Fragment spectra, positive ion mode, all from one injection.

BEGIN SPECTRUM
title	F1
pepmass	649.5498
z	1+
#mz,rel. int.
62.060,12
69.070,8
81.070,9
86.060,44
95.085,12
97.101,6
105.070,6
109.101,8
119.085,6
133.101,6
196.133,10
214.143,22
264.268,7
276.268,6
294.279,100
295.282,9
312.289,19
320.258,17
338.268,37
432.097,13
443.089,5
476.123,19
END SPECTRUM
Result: Ranked ion formulas (unconfirmed): C39H73N2O5+ (86% of fragment height). Small ions: 133.101 C10H13+, 119.085 C9H11+, 109.101 C8H13+, 105.070 C8H9+, 97.101 C7H13+, 95.085 C7H11+, 86.060 C4H8NO+, 81.070 C6H9+, 69.070 C5H9+, 62.060 C2H8NO+. It comes off at 366 s.

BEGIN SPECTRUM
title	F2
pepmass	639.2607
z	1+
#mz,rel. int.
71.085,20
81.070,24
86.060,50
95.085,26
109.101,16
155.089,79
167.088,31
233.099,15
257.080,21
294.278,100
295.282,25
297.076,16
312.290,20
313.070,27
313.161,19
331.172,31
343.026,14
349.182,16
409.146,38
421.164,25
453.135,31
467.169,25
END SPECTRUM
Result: Small ions: 109.101 C8H13+, 95.085 C7H11+, 86.060 C4H8NO+, 81.070 C6H9+, 71.085 C5H11+. It comes off at 366 s.

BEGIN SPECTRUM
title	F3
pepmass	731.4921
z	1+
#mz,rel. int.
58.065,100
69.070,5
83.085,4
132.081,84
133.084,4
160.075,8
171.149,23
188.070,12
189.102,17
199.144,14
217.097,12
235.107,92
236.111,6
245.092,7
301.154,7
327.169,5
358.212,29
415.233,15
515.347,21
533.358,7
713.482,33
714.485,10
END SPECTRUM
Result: Ranked ion formulas (unconfirmed): C40H67N4O8+ (97% of fragment height). Losses from the precursor: H2O to 713.482. Small ions: 171.149 C9H19N2O+, 132.081 C9H10N+, 69.070 C5H9+, 58.065 C3H8N+. It comes off at 368 s.

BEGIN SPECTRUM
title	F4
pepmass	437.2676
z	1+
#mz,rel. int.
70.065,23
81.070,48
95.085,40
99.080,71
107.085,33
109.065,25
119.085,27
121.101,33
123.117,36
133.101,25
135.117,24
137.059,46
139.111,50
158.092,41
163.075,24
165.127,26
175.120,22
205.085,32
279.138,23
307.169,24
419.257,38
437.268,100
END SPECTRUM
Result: Losses from the precursor: H2O to 419.257. Small ions: 165.127 C11H17O+, 158.092 C6H12N3O2+, 139.111 C9H15O+, 137.059 C8H9O2+, 135.117 C10H15+, 133.101 C10H13+, 123.117 C9H15+, 119.085 C9H11+, 109.065 C7H9O+, 107.085 C8H11+, 99.080 C6H11O+, 95.085 C7H11+, 81.070 C6H9+, 70.065 C4H8N+. Commonly read as 70.065 (proline immonium), though other structures fit. It comes off at 370 s.

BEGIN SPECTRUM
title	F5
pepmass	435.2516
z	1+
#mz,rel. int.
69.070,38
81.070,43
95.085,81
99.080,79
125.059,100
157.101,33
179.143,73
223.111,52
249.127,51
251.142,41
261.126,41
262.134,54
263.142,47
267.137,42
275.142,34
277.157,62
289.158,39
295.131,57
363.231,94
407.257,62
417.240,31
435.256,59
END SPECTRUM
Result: Ranked ion formulas (unconfirmed): C20H39N2O6S+ (100% of fragment height). Losses from the precursor: CO to 407.257. Small ions: 157.101 C12H13+, 125.059 C7H9O2+, 99.080 C6H11O+, 95.085 C7H11+, 81.070 C6H9+, 69.070 C5H9+. It comes off at 374 s.

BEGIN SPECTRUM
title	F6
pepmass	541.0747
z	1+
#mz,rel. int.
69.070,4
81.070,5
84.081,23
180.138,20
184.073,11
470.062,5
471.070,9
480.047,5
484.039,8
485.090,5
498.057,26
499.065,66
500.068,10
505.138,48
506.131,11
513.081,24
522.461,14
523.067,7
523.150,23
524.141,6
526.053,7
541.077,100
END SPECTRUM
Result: Losses from the precursor: CO to 513.081, C2H2O to 499.065. Small ions: 84.081 C5H10N+, 81.070 C6H9+, 69.070 C5H9+. Commonly read as 84.081 (lysine or pipecolate immonium), though other structures fit. It comes off at 382 s.

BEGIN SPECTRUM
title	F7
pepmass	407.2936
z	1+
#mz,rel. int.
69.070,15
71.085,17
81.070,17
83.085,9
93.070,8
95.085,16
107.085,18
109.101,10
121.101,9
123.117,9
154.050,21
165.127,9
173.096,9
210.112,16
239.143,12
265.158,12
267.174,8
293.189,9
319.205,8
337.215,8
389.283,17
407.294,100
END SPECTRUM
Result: Composition C28H39O2+; not identified further. Class: Steroids and steroid derivatives. This scan alone may not settle the call. It comes off at 383 s.
Annotated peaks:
- 69.070 C5H9+
- 71.085 C5H11+
- 81.070 C6H9+
- 83.085 C6H11+
- 93.070 C7H9+
- 95.085 C7H11+
- 107.085 C8H11+
- 109.101 C8H13+
- 123.117 C9H15+
- 165.127 C11H17O+
- 173.096 C12H13O+
- 239.143 C17H19O+
- 265.158 C19H21O+
- 267.174 C19H23O+
- 293.189 C21H25O+
- 319.205 C23H27O+ loss of C5H12O
- 337.215 C23H29O2+ loss of C5H10
- 389.283 C28H37O+ loss of H2O
- 407.294 C28H39O2+ precursor

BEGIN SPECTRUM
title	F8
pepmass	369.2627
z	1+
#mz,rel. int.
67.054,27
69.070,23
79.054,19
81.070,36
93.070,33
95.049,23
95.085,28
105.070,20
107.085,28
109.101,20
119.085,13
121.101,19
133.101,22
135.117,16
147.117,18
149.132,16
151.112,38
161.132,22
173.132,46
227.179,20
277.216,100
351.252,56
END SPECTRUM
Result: A weak lead: MG 18:3;O, C21H36O5, [M+H]+. It comes off at 387 s.
Annotated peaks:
- 67.054 C5H7+
- 69.070 C5H9+
- 79.054 C6H7+
- 81.070 C6H9+
- 93.070 C7H9+
- 95.049 C6H7O+
- 95.085 C7H11+
- 105.070 C8H9+
- 107.085 C8H11+
- 109.101 C8H13+
- 119.085 C9H11+
- 133.101 C10H13+
- 135.117 C10H15+
- 147.117 C11H15+
- 149.132 C11H17+
- 151.112 C10H15O+
- 161.132 C12H17+
- 173.132 C13H17+
- 277.216 C18H29O2+ loss of C3H8O3
- 351.252 C21H35O4+ loss of H2O

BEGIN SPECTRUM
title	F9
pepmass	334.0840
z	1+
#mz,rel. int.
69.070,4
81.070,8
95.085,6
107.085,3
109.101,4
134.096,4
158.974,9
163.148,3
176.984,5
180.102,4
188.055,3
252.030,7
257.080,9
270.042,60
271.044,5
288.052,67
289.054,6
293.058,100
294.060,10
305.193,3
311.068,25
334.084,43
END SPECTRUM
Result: Small ions: 95.085 C7H11+, 81.070 C6H9+. It comes off at 388 s.

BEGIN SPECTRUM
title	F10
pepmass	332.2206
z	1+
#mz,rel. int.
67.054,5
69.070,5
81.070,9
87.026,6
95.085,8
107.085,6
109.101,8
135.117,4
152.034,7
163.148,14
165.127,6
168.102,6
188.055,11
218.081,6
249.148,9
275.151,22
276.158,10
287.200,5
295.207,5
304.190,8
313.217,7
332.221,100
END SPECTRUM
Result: Best ion formula, uncertain: C20H30NO3+. It comes off at 391 s.
Annotated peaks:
- 67.054 C5H7+
- 69.070 C5H9+
- 81.070 C6H9+
- 95.085 C7H11+
- 107.085 C8H11+
- 109.101 C8H13+
- 135.117 C10H15+
- 152.034 C7H6NO3+
- 163.148 C12H19+
- 165.127 C11H17O+
- 168.102 C9H14NO2+
- 218.081 C12H12NO3+
- 249.148 C15H21O3+ loss of C5H9N
- 275.151 C16H21NO3+•
- 276.158 C16H22NO3+ loss of C4H8
- 287.200 C19H27O2+ loss of CH3NO
- 304.190 C18H26NO3+ loss of C2H4
- 332.221 C20H30NO3+ precursor

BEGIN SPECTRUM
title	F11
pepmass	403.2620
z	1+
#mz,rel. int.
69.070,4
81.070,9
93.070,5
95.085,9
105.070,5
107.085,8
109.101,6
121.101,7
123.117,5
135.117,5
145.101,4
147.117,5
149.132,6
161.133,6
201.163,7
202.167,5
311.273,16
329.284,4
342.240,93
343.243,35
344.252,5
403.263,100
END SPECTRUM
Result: Best ion formula, uncertain: C28H35O2+. This ion alone may not settle the call. It comes off at 391 s.

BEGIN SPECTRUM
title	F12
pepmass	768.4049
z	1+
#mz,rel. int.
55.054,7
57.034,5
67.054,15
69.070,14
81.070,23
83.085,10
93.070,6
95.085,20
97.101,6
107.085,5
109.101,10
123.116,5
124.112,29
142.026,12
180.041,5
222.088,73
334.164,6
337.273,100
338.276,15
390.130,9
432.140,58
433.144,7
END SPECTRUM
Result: Small ions: 124.112 C8H14N+, 123.116 C9H15+, 109.101 C8H13+, 107.085 C8H11+, 97.101 C7H13+, 95.085 C7H11+, 93.070 C7H9+, 83.085 C6H11+, 81.070 C6H9+, 69.070 C5H9+, 67.054 C5H7+, 57.034 C3H5O+, 55.054 C4H7+. It comes off at 396 s.

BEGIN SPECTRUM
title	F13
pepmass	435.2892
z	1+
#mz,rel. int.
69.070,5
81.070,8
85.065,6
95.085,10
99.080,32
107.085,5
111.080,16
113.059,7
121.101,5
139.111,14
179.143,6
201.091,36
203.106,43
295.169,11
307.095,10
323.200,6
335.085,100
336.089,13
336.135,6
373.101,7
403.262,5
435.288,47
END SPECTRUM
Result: Best ion formula, uncertain: C29H39O3+. This ion alone may not settle the call. It comes off at 399 s.
Annotated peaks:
- 69.070 C5H9+
- 81.070 C6H9+
- 85.065 C5H9O+
- 95.085 C7H11+
- 99.080 C6H11O+
- 107.085 C8H11+
- 111.080 C7H11O+
- 113.059 C6H9O2+
- 139.111 C9H15O+
- 179.143 C12H19O+
- 201.091 C13H13O2+
- 203.106 C13H15O2+
- 295.169 C20H23O2+
- 323.200 C22H27O2+
- 403.262 C28H35O2+ loss of CH4O
- 435.288 C29H39O3+ precursor

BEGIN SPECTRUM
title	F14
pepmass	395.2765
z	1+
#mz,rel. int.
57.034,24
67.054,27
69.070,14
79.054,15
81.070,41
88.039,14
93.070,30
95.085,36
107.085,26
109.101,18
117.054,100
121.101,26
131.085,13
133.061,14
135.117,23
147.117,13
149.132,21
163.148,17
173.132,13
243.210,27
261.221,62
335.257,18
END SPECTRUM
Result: Likely formula C23H38O5 ([M+H]+, ion C23H39O5+). Class: Glycerolipids. It comes off at 403 s.
Annotated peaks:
- 57.034 C3H5O+
- 67.054 C5H7+
- 69.070 C5H9+
- 79.054 C6H7+
- 81.070 C6H9+
- 93.070 C7H9+
- 95.085 C7H11+
- 107.085 C8H11+
- 109.101 C8H13+
- 117.054 C5H9O3+
- 131.085 C10H11+
- 135.117 C10H15+
- 147.117 C11H15+
- 149.132 C11H17+
- 163.148 C12H19+
- 173.132 C13H17+
- 243.210 C18H27+
- 261.221 C18H29O+
- 335.257 C21H35O3+ loss of C2H4O2

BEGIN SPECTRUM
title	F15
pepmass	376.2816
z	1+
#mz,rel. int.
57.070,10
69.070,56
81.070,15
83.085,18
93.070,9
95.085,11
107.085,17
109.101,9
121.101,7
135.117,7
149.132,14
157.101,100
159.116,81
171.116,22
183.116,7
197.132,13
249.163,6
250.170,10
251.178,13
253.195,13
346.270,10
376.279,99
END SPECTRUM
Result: Losses from the precursor: CH2O to 346.270. Small ions: 171.116 C13H15+, 159.116 C12H15+, 157.101 C12H13+, 149.132 C11H17+, 135.117 C10H15+, 109.101 C8H13+, 107.085 C8H11+, 95.085 C7H11+, 93.070 C7H9+, 83.085 C6H11+, 81.070 C6H9+, 69.070 C5H9+, 57.070 C4H9+. It comes off at 406 s.

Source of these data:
Organism or sample type: Alternaria
MS platform: Q Exactive
Sample: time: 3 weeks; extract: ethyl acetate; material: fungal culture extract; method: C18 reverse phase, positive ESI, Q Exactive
Dataset: Chemical and Genetic Fungal Diversity
